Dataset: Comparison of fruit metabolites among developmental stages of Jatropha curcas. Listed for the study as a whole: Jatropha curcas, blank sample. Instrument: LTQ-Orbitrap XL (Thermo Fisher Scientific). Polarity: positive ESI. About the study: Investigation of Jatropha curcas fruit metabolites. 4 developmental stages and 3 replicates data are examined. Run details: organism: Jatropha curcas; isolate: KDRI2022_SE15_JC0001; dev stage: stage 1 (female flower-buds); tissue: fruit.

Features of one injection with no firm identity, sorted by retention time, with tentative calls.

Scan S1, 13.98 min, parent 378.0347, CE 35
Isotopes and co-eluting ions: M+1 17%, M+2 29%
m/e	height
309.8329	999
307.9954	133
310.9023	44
Reads as inorganic or metal-containing ion. A better scan would help confirm this. Estimated probability 0.78.

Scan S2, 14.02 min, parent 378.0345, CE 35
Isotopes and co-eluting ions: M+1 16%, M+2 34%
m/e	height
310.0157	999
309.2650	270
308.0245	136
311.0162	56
Reads as inorganic or metal-containing ion. A better scan would help confirm this. Estimated probability 0.78.

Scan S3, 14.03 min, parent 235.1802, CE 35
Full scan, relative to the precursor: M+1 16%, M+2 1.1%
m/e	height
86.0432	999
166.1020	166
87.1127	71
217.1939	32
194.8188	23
Ion formula probably C14H23N2O+. Much of the strong signal is not assigned to this ion.
